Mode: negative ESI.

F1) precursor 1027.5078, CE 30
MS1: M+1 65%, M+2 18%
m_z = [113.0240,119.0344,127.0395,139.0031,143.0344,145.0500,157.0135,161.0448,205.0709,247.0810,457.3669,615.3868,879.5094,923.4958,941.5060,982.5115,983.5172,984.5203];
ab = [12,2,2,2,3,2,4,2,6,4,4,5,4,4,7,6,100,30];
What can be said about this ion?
Likely formula C51H80O21 ([M-H]-, ion C51H79O21-). Likely class: Prenol lipids. Confidence 0.98. Retention time: 5.9 min.
Candidates for C51H80O21 [M-H]-, with the chance of each: 3-(4'O-Malonyl)Rha(1-2)Gal(1-2)GluA-Soyasaponenol B( NMR), CC1OC(OC2C(OC3C(OC4CCC5(C)C(CCC6(C)C5CC=C5C7CC(C)(C)CC(O)C7(C)CCC56C)C4(C)CO)OC(C(=O)O)C(O)C3O)OC(CO)C(O)C2O)C(O)C(O)C1OC(=O)CC(=O)O 16%; CC1OC(OC2CCC3(C)C(CCC4(C)C3C=CC35OCC6(CCC(C)(C)CC63)C(O)CC45C)C2(C)CO)C(OC2OC(COC(=O)CC(=O)O)C(O)C(O)C2O)C(OC2OC(CO)C(O)C(O)C2O)C1O 6%; something else 78%
Assigned peaks: 113.0240 C5H5O3-; 205.0709 C8H13O6-; 247.0810 C10H15O7-; 615.3868 C36H55O8-; 923.4958 C48H75O17-; 941.5060 C48H77O18-; 983.5172 C50H79O19-

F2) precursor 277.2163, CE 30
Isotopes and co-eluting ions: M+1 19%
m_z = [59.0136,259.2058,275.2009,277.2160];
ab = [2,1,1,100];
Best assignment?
Likely formula C18H30O2 ([M-H]-, ion C18H29O2-). Confidence 1.00. Retention time: 6.0 min.
Assigned peaks: 59.0136 C2H3O2-; 259.2058 C18H27O-; 277.2160 precursor

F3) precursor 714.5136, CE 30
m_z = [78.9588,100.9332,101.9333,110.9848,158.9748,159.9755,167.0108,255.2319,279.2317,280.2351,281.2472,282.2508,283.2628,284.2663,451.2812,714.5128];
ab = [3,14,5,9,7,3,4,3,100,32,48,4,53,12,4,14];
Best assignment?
[M-H]- of C40H75O8P; a weak lead is CCCCCC=CCC=CCCCCCCCC(=O)OC(COC(=O)CCCCCCCCCCCCCCCCC)COP(=O)(O)OC or something close to it. The selected precursor is its M+1 isotope peak. Confidence 0.54. Retention time: 5.9 min.

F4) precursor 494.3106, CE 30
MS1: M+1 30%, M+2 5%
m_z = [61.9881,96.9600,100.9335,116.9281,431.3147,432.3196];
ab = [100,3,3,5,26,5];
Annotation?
Formula candidates: C27H44NO7- 0.74. Retention time: 5.8 min.

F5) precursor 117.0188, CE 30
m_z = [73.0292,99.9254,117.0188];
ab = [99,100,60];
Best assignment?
Likely formula C4H6O4 ([M-H]-, ion C4H5O4-). The spectrum may be mixed. Retention time: 5.8 min.

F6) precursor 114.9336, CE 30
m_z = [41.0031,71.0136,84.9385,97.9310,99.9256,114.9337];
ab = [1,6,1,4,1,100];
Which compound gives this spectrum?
No annotation. Retention time: 5.8 min.

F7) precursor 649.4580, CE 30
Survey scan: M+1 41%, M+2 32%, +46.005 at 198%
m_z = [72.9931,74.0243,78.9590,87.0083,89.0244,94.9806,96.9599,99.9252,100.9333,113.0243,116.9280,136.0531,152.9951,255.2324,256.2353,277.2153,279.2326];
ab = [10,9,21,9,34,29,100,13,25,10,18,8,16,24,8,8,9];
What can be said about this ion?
Ion formula probably C38H66O6P-. Another ion of the same compound would help confirm this. Retention time: 5.8 min.

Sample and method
Sample origin: Medicago sativa (alfalfa silage)
Acquired on: Thermo Orbitrap Exploris 120
Method: negative mode
Treatment: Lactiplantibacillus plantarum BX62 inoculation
Material: alfalfa silage
Sample: chromatography: Reversed phase; Phenomenex Kinetex HILIC (50 x 2.1 mm, 2.6 μm); sample source: BX62 Silage; factor: BX62 inoculation
Dataset: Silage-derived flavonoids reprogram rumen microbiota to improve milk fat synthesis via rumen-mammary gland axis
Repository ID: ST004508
